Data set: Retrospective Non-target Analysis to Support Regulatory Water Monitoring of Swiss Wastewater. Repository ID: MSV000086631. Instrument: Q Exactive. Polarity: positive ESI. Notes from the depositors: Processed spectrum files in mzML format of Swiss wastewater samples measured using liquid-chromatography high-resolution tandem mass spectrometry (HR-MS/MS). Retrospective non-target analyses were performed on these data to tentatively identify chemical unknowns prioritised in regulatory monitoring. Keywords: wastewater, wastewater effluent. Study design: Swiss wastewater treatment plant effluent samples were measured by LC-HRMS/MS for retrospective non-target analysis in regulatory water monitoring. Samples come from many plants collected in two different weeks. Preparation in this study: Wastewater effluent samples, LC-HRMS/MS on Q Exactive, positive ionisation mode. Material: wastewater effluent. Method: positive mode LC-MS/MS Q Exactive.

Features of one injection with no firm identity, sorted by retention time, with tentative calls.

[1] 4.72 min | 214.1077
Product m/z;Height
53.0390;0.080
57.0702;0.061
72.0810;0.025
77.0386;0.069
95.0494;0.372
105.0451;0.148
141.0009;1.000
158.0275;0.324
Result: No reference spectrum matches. No formula scored well. Small ions: 105.0451 C6H5N2+, 95.0494 C6H7O+, 77.0386 C6H5+, 57.0702 C4H9+, 53.0390 C4H5+.

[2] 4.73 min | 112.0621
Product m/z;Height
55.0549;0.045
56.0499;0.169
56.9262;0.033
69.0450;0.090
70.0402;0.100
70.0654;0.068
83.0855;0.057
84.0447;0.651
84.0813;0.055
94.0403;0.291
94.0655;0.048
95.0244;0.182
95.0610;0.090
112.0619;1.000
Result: C3H6N5+; most likely C3H5N5 as [M+H]+. No structure assigned.

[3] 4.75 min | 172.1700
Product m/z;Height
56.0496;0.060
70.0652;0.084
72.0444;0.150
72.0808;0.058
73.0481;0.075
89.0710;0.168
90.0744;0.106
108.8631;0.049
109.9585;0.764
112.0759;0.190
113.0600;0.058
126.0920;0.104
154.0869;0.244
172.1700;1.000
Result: Tentative composition C10H22NO+.

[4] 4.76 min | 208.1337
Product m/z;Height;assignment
59.0495;0.262;C3H7O+
105.0700;0.106;C8H9+
107.0495;0.073;C7H7O+
117.0550;0.134;
142.0876;0.095;C7H12NO2+ (loss of C5H6)
149.0604;1.000;C9H9O2+ (loss of C3H9N)
151.0761;0.217;C9H11O2+ (loss of C3H7N)
162.0780;0.134;
162.0914;0.154;C10H12NO+ (loss of C2H6O)
164.0055;0.196;
190.0854;0.145;
193.0751;0.143;
208.1341;0.579;precursor
Result: Tentative composition C12H18NO2+.

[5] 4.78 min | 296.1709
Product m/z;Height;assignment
70.0653;0.240;C4H8N+
88.8978;0.046;
132.1024;1.000;C6H14NO2+
136.0626;0.060;
146.8592;0.052;
152.0572;0.185;
206.1392;0.059;C9H20NO4+ (loss of C3H6O3)
214.1064;0.053;
234.1345;0.144;C10H20NO5+ (loss of C2H6O2)
280.3143;0.062;
283.8004;0.060;
296.1715;0.261;precursor
Result: C12H26NO7+; most likely C12H25NO7 as [M+H]+. No structure assigned. Class: Carboxylic acids and derivatives. A better scan would help confirm this.
Candidates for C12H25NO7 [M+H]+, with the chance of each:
- O=C(O)CN(CCOCCO)CCOCCOCCO (in silico) 16%
- something else 84%

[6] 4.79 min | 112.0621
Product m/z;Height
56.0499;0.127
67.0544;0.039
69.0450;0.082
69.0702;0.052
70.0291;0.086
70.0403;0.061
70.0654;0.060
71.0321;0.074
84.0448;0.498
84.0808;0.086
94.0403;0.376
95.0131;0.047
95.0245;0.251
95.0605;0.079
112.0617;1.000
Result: C3H6N5+; most likely C3H5N5 as [M+H]+. No structure assigned.

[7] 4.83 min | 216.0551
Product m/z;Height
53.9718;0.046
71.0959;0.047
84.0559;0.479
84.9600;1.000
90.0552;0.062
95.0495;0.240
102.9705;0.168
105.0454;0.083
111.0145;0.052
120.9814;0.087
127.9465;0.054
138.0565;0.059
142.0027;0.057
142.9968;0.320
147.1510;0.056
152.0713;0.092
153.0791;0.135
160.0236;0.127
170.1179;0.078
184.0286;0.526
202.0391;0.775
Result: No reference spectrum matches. No formula scored well. Mass differences fit CH4O to 184.0286. Small ions: 152.0713 C8H10NO2+, 105.0454 C6H5N2+, 95.0495 C6H7O+, 90.0552 C3H8NO2+, 84.0559 C3H6N3+.

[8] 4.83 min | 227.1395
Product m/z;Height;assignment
57.0641;0.027;
57.0703;0.027;C4H9+
69.0702;0.035;C5H9+
81.0698;0.031;C6H9+
93.0703;0.061;C7H9+
98.0601;0.065;C5H8NO+
107.0490;0.065;C7H7O+
121.1017;0.051;C9H13+
140.0703;0.033;C7H10NO2+ (loss of C4H9NO)
149.1325;0.042;
154.9613;0.037;
167.0701;0.034;C9H11O3+ (loss of C2H8N2)
181.0974;0.101;C9H13N2O2+ (loss of C2H6O)
209.0924;0.096;
227.1393;1.000;precursor
Result: Tentative composition C11H19N2O3+.
Candidates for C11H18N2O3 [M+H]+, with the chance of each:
- Amobarbital, CCC1(CCC(C)C)C(=O)N=C(O)NC1=O 39%
- something else 61%

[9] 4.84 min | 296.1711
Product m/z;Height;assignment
70.0653;0.084;C4H8N+
82.9415;0.051;
103.0393;1.000;C4H7O3+
121.0493;0.139;C4H9O4+
126.1473;0.054;
132.1026;0.239;C6H14NO2+
136.0623;0.101;
152.0570;0.546;
193.9608;0.060;
Result: Tentative composition C12H26NO7+.

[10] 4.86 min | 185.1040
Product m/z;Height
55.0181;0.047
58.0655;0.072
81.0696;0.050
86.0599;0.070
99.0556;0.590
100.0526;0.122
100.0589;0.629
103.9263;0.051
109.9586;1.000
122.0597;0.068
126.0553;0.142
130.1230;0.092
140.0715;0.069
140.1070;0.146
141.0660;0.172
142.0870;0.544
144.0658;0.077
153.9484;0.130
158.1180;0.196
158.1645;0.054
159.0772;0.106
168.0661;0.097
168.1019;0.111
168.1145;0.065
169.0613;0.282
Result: Tentative composition C7H13N4O2+. A better scan would help confirm this. Some main peaks are unassigned, so the spectrum may be mixed.

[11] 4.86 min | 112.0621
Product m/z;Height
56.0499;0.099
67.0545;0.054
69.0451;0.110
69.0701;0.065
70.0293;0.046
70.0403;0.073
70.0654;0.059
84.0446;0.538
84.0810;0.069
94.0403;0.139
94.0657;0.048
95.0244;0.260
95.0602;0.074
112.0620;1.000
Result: Ion formula C3H6N5+; adduct and structure open.

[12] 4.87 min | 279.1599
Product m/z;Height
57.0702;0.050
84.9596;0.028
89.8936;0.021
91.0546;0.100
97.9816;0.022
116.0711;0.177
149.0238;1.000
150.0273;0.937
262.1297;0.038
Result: Tentatively Dibutyl phthalate, CCCCOC(=O)c1ccccc1C(=O)OCCCC or a related isomer (C16H22O4, [M+H]+). Some main peaks are unassigned, so the spectrum may be mixed.

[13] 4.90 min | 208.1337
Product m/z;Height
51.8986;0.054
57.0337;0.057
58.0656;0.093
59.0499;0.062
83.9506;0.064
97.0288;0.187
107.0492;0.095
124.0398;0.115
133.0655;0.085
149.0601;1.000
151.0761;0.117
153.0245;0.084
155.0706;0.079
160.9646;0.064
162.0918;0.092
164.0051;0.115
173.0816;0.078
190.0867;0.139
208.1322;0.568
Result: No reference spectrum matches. Formula candidates: C12H18NO2+, score 0.64. The first would be C12H17NO2 as [M+H]+. Assuming C12H18NO2+: fragment formulas: 162.0918 C10H12NO+, 151.0761 C9H11O2+, 149.0601 C9H9O2+, 133.0655 C9H9O+, 124.0398 C6H6NO2+, 107.0492 C7H7O+, 97.0288 C5H5O2+, 59.0499 C3H7O+, 58.0656 C3H8N+, 57.0337 C3H5O+. Mass differences fit C3H9N to 149.0601.

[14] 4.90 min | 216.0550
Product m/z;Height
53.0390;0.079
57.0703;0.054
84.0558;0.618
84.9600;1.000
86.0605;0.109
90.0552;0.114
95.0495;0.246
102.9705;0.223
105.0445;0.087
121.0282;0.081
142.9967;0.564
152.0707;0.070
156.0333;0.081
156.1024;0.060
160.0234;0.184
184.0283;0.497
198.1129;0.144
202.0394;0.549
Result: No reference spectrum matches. No formula scored well. Mass differences fit CH4O to 184.0283. Small ions: 152.0707 C8H10NO2+, 95.0495 C6H7O+, 90.0552 C3H8NO2+, 86.0605 C4H8NO+, 84.0558 C3H6N3+, 57.0703 C4H9+, 53.0390 C4H5+.

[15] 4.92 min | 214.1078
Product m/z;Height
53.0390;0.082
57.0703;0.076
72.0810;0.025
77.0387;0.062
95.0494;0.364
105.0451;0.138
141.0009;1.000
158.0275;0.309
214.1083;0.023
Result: Tentative composition C10H16NO4+. This spectrum alone may not be enough to confirm it. Some main peaks are unassigned, so the spectrum may be mixed.

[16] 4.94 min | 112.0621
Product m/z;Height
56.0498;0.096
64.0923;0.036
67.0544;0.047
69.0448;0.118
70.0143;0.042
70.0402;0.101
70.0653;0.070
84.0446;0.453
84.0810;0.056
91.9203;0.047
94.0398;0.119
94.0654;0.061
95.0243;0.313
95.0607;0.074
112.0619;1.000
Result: Ion formula C3H6N5+; adduct and structure open.

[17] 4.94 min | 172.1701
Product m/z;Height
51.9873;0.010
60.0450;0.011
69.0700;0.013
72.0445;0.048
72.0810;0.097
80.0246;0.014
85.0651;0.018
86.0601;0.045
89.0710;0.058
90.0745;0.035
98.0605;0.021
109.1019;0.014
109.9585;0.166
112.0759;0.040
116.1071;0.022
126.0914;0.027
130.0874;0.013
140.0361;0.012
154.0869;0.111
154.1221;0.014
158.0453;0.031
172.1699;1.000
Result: Tentative composition C10H22NO+.

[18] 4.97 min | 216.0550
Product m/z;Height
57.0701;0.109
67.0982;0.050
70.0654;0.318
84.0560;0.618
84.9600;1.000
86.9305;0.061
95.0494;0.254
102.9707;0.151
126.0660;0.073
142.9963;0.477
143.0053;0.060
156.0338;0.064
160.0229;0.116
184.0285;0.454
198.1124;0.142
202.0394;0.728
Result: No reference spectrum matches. No formula scored well. Mass differences fit CH4O to 184.0285. Small ions: 95.0494 C6H7O+, 84.0560 C3H6N3+, 70.0654 C4H8N+, 57.0701 C4H9+. Possible markers: 70.0654 (proline immonium).

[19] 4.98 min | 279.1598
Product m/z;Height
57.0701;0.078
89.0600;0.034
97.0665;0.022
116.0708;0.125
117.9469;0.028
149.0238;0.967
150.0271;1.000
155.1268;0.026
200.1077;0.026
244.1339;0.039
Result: Ion formula C16H23O4+; adduct and structure open. Some main peaks are unassigned, so the spectrum may be mixed.
